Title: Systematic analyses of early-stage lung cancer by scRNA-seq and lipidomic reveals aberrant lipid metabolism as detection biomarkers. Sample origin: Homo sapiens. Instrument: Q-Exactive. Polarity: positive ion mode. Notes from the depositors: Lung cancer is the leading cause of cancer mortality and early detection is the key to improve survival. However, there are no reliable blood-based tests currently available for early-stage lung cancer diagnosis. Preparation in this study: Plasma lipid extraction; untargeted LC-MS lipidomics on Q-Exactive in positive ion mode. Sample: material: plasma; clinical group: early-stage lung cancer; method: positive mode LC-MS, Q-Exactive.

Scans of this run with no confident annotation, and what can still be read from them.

{"id": "F1", "parent_mz": 804.5375, "retention_time_s": 894, "charge": "1+", "ms2": [[59.061, 14], [67.055, 9, "C5H7+"], [69.071, 8, "C5H9+"], [71.086, 6, "C5H11+"], [81.071, 14, "C6H9+"], [86.097, 19, "C5H12N+"], [93.071, 7, "C7H9+"], [95.086, 17, "C7H11+"], [97.102, 6, "C7H13+"], [107.086, 6, "C8H11+"], [109.102, 8, "C8H13+"], [123.117, 6, "C9H15+"], [125.000, 10, "C2H6O4P+"], [147.117, 6, "C11H15+"], [159.117, 12, "C12H15+"], [184.074, 100, "C5H15NO4P+"], [185.077, 16], [186.078, 7], [277.216, 6, "C18H29O2+"], [279.233, 23, "C18H31O2+"], [367.336, 20, "C27H43+"], [403.314, 8]]}
ID: Best ion formula, uncertain: C42H79NO11P+. This scan alone may not settle the call.
Structure candidates for C42H78NO11P [M+H]+, most likely first: CCCCC=CCCCCCCCC(=O)OC(COC(=O)CCCCCCC1C(O)CC(O)C1C=CC(O)CCCCC)COP(=O)([O-])OCC[N+](C)(C)C, p=9%; CCCCC=CCCCCCCCC(=O)OCC(COP(=O)([O-])OCC[N+](C)(C)C)OC(=O)CCCCCCC1C(O)CC(O)C1C=CC(O)CCCCC, p=7%; something else, p=84%

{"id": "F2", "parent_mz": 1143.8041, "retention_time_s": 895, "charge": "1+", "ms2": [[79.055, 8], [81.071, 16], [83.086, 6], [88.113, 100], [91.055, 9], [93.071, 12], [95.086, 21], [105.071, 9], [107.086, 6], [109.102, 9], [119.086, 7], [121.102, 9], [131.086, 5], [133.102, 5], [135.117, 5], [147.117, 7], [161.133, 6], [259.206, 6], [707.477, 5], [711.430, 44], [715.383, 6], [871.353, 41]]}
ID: Fragments with one fitting formula: 121.102 C9H13+, 119.086 C9H11+, 109.102 C8H13+, 107.086 C8H11+, 105.071 C8H9+, 95.086 C7H11+, 93.071 C7H9+, 91.055 C7H7+, 88.113 C5H14N+, 83.086 C6H11+, 81.071 C6H9+, 79.055 C6H7+. No formula scored well. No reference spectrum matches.

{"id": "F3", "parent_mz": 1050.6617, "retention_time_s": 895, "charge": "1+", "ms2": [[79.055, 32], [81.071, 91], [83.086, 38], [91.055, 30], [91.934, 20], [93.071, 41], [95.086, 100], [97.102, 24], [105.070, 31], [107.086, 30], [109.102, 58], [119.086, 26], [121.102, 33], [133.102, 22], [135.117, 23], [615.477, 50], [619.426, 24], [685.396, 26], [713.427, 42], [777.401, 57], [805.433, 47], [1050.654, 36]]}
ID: Fragments with one fitting formula: 133.102 C10H13+, 121.102 C9H13+, 119.086 C9H11+, 109.102 C8H13+, 107.086 C8H11+, 105.070 C8H9+, 97.102 C7H13+, 95.086 C7H11+, 93.071 C7H9+, 91.055 C7H7+, 83.086 C6H11+, 81.071 C6H9+, 79.055 C6H7+. No formula scored well. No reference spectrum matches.
